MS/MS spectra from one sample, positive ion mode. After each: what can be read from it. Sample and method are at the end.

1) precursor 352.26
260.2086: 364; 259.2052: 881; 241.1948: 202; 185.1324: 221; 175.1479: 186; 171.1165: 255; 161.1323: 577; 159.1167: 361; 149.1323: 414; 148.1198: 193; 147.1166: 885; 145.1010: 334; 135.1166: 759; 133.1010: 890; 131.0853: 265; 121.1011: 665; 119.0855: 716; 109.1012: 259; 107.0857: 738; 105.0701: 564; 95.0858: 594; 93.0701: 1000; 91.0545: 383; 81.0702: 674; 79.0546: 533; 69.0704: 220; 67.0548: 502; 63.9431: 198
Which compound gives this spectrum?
Fragments with one fitting formula: 171.1165 C13H15+, 161.1323 C12H17+, 159.1167 C12H15+, 149.1323 C11H17+, 145.1010 C11H13+, 131.0853 C10H11+, 119.0855 C9H11+, 109.1012 C8H13+, 107.0857 C8H11+, 105.0701 C8H9+, 95.0858 C7H11+, 93.0701 C7H9+, 91.0545 C7H7+, 81.0702 C6H9+, 79.0546 C6H7+, 69.0704 C5H9+, 67.0548 C5H7+. Often a marker: 91.0545 (benzyl or tropylium); isomers are possible. tR 296 s.

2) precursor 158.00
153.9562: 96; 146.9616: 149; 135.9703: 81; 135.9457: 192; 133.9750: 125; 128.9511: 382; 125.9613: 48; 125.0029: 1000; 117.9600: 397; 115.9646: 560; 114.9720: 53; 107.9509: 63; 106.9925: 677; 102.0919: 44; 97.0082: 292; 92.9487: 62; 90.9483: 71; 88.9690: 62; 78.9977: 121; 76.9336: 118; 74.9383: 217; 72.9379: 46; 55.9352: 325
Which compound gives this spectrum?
Likely inorganic or metal-containing ion. A better scan would help confirm this. Estimated probability 0.78. tR 299 s.

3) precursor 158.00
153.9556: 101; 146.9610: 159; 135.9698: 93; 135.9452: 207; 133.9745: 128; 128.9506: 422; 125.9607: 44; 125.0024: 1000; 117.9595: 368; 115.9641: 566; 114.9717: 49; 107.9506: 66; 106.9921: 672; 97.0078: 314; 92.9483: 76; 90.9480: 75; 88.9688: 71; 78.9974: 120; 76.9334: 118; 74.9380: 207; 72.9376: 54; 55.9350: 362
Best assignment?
Likely inorganic or metal-containing ion. Estimated probability 0.80. tR 291 s.

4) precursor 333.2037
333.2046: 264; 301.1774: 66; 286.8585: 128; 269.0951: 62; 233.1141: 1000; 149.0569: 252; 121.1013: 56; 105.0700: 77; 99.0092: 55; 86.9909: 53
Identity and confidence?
Fragments with one fitting formula: 105.0700 C8H9+. tR 289 s.

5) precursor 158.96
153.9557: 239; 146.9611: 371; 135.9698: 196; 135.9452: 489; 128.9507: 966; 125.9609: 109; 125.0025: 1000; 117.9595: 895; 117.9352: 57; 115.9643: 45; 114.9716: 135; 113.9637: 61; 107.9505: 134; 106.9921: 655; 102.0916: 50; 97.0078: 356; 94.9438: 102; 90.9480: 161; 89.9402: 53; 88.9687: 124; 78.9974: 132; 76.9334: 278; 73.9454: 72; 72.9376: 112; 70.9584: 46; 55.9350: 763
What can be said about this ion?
Reads as calcium adduct ion (CaC4H2NO2Na+). Estimated probability 0.69. tR 295 s.

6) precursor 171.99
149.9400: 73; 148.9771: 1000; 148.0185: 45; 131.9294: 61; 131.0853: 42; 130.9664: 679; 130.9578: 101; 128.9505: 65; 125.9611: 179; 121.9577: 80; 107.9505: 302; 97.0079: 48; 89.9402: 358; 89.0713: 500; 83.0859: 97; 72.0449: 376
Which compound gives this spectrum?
Likely inorganic or metal-containing ion. Estimated probability 0.80. tR 289 s.

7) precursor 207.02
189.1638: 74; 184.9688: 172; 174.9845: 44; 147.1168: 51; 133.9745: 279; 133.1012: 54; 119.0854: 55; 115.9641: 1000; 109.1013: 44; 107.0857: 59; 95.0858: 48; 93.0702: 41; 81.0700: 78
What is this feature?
Likely inorganic or metal-containing ion. A better scan would help confirm this. Estimated probability 0.78. tR 290 s.

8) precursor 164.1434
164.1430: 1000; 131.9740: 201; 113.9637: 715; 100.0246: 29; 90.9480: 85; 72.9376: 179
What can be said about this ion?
Likely inorganic or metal-containing ion. Estimated probability 0.80. tR 291 s.

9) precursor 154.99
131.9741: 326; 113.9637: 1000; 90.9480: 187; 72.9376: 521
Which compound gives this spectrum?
Likely inorganic or metal-containing ion. Estimated probability 0.80. tR 296 s.

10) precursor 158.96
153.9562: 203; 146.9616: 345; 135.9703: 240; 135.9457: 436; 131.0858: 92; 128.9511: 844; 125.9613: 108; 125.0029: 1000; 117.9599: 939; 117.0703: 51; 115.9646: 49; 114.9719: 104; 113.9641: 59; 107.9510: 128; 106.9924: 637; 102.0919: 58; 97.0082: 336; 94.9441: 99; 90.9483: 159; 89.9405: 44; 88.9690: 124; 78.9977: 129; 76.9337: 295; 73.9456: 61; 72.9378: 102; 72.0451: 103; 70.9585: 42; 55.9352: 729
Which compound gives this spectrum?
Reads as calcium adduct ion (CaC4H2NO2Na+). Estimated probability 0.69. tR 299 s.

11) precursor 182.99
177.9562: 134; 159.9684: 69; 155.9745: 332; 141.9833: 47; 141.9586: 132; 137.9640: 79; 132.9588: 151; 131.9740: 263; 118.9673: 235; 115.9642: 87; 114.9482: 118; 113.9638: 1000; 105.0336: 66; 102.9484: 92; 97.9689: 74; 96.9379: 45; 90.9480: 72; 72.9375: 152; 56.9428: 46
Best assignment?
Likely inorganic or metal-containing ion. Estimated probability 0.80. tR 290 s.

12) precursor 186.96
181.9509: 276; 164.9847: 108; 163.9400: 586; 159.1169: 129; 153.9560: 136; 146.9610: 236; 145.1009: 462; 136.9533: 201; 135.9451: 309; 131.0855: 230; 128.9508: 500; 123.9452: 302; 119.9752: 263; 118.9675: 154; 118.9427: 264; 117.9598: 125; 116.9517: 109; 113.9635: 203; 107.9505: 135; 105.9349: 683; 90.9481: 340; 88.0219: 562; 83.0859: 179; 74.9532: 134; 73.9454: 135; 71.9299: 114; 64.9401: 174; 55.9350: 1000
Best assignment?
Likely inorganic or metal-containing ion. Estimated probability 0.80. tR 290 s.

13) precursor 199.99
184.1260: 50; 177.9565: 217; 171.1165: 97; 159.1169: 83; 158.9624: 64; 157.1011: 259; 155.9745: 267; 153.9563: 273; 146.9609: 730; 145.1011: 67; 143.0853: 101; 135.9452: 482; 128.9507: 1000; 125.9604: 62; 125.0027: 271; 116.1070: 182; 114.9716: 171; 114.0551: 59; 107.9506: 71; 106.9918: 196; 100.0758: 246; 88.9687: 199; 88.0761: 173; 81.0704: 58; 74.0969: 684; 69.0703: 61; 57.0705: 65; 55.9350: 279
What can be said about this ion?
Reads as iron adduct ion (FeC4H13O3Cl+). Estimated probability 0.94. tR 291 s.

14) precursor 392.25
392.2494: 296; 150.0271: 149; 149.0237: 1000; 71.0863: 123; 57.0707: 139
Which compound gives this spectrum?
Ion formula probably C23H35O5+. The selected precursor is its M+1 isotope peak. Estimated probability 0.89. tR 297 s.

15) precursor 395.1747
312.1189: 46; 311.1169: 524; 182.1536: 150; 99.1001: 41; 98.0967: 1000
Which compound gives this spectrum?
Fragments with one fitting formula: 98.0967 C6H12N+. tR 294 s.

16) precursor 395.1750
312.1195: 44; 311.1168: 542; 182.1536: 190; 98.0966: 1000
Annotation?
Fragments with one fitting formula: 98.0966 C6H12N+. tR 289 s.

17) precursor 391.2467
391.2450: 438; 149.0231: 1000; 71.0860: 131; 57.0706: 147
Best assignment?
Fragments with one fitting formula: 71.0860 C5H11+. tR 299 s.

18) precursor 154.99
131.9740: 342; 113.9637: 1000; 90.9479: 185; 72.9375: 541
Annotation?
Likely inorganic or metal-containing ion. Estimated probability 0.80. tR 292 s.

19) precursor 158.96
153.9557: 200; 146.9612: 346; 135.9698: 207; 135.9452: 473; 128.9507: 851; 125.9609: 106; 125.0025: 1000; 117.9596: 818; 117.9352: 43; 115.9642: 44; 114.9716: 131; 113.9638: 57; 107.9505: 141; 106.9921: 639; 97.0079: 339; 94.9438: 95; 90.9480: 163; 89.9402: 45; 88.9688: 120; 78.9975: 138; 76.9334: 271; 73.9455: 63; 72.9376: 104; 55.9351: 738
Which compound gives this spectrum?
Reads as calcium adduct ion (CaC4H2NO2Na+). Estimated probability 0.69. tR 292 s.

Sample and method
Species: Euphorbiaceae
MS platform: Q-Exactive Plus
Preparation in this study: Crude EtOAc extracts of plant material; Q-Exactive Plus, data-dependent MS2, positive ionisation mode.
Extract: ethyl acetate
Setting: New Caledonia
Method: Q-Exactive Plus, ddMS2, positive mode
Material: plant crude extract
Data set: New Caledonian Euphorbiaceae part1
